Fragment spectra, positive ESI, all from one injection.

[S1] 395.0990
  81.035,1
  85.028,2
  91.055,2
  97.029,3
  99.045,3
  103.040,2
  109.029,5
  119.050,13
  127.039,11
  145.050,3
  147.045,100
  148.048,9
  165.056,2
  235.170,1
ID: Ion formula probably C18H19O10+. Confidence 0.85. Eluted at 230 s.
Peak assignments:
  109.029 = C6H5O2+
  119.050 = C8H7O+
  127.039 = C6H7O3+
  147.045 = C9H7O2+

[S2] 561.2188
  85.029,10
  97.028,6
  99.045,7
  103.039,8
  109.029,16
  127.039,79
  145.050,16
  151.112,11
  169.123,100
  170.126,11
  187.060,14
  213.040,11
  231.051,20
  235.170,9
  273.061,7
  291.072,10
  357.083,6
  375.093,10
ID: Likely formula C25H36O14 ([M+H]+, ion C25H37O14+). Confidence 0.87. Eluted at 225 s.
Peak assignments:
  85.029 = C4H5O2+
  97.028 = C5H5O2+
  99.045 = C5H7O2+
  103.039 = C4H7O3+
  109.029 = C6H5O2+
  127.039 = C6H7O3+
  145.050 = C6H9O4+
  151.112 = C10H15O+
  169.123 = C10H17O2+
  187.060 = C8H11O5+
  213.040 = C9H9O6+
  231.051 = C9H11O7+
  235.170 = C15H23O2+
  273.061 = C11H13O8+
  291.072 = C11H15O9+
  357.083 = C15H17O10+
  375.093 = C15H19O11+ loss of C10H18O3

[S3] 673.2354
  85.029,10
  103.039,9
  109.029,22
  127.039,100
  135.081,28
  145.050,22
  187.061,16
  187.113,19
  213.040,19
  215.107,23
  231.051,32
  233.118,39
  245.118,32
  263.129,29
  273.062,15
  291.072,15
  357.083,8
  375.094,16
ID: Likely formula C30H40O17 ([M+H]+, ion C30H41O17+). Confidence 0.75. Eluted at 227 s.
Peak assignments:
  85.029 = C4H5O2+
  103.039 = C4H7O3+
  109.029 = C6H5O2+
  127.039 = C6H7O3+
  135.081 = C9H11O+
  145.050 = C6H9O4+
  187.061 = C8H11O5+
  187.113 = C13H15O+
  213.040 = C9H9O6+
  215.107 = C14H15O2+
  231.051 = C9H11O7+
  233.118 = C14H17O3+
  245.118 = C15H17O3+
  263.129 = C15H19O4+
  273.062 = C11H13O8+
  291.072 = C11H15O9+
  357.083 = C15H17O10+
  375.094 = C15H19O11+

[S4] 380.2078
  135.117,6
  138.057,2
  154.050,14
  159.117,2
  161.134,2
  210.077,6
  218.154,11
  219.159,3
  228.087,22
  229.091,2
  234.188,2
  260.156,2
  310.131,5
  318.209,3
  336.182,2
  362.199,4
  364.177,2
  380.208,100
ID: Ion formula probably C20H30NO6+. Confidence 0.59. Eluted at 228 s.
Peak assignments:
  135.117 = C10H15+
  138.057 = C7H8NO2+
  154.050 = C7H8NO3+
  159.117 = C12H15+
  161.134 = C12H17+
  210.077 = C10H12NO4+ loss of C10H18O2
  218.154 = C14H20NO+ loss of C6H10O5
  228.087 = C10H14NO5+ loss of C10H16O
  310.131 = C15H20NO6+ loss of C5H10
  318.209 = C19H28NO3+ loss of CH2O3
  336.182 = C18H26NO5+ loss of C2H4O
  362.199 = C20H28NO5+ loss of H2O
  364.177 = C19H26NO6+ loss of CH4
  380.208 = C20H30NO6+ precursor

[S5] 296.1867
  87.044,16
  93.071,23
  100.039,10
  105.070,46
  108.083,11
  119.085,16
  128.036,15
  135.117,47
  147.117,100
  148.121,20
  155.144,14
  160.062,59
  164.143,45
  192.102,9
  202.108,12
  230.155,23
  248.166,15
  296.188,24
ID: Likely formula C16H25NO4 ([M+H]+, ion C16H26NO4+). Confidence 0.70. Eluted at 224 s.
Peak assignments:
  87.044 = C4H7O2+
  93.071 = C7H9+
  100.039 = C4H6NO2+ loss of C12H20O2
  105.070 = C8H9+ loss of C8H17NO4
  135.117 = C10H15+ loss of C6H11NO4
  147.117 = C11H15+ loss of C5H11NO4
  155.144 = C10H19O+ loss of C6H7NO3
  160.062 = C6H10NO4+ loss of C10H16
  164.143 = C11H18N+ loss of C5H8O4
  192.102 = C11H14NO2+ loss of C5H12O2
  202.108 = C9H16NO4+ loss of C7H10
  230.155 = C15H20NO+ loss of CH6O3
  248.166 = C15H22NO2+ loss of CH4O2
  296.188 = C16H26NO4+ precursor

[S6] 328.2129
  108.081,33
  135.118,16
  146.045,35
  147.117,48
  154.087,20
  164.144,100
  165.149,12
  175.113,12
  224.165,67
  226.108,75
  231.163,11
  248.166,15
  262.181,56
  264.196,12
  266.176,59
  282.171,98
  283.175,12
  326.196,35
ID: Ion formula probably C17H30NO5+. Confidence 0.69. Eluted at 228 s.
Peak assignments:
  108.081 = C7H10N+
  135.118 = C10H15+ loss of C7H15NO5
  146.045 = C5H8NO4+ loss of C12H22O
  147.117 = C11H15+ loss of C6H15NO5
  154.087 = C8H12NO2+ loss of C9H18O3
  164.144 = C11H18N+ loss of C6H12O5
  175.113 = C12H15O+ loss of C5H15NO4
  224.165 = C13H22NO2+ loss of C4H8O3
  226.108 = C11H16NO4+ loss of C6H14O
  231.163 = C15H21NO+•
  248.166 = C15H22NO2+ loss of C2H8O3
  262.181 = C16H24NO2+ loss of CH6O3
  264.196 = C16H26NO2+ loss of CH2O2 + H2O
  266.176 = C15H24NO3+ loss of C2H6O2
  282.171 = C15H24NO4+ loss of C2H6O

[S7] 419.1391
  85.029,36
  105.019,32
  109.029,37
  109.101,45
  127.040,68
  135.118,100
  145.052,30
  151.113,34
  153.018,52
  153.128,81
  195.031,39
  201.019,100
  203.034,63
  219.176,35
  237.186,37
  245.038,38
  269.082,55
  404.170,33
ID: Candidate ion formulas, none certain: C20H24N2O6P+ (91% of fragment height); C19H23N4O5S+ (96% of fragment height). Low-mass fragments fit 135.118 C10H15+, 127.040 C6H7O3+, 109.101 C8H13+, 105.019 C3H5O4+, 85.029 C4H5O2+. Eluted at 216 s.

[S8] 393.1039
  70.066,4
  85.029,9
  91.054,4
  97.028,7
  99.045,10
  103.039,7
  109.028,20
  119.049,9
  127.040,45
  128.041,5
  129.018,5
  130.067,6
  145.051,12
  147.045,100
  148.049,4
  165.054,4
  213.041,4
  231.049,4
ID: Candidate ion formulas, none certain: C14H18N4NaO8+ (93% of fragment height). Low-mass fragments fit 127.040 C6H7O3+, 103.039 C4H7O3+, 85.029 C4H5O2+. Eluted at 229 s.

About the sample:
Source given for the study: food metagenome
MS platform: maXis
Preparation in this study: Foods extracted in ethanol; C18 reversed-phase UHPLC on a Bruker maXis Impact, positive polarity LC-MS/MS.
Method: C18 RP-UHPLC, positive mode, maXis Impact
Extract: ethanol
Dose: 1x dilution
Material: food
Project: FOOD Project - Plate 1
Tags: Global FoodOmics, plate_1, simple and complex
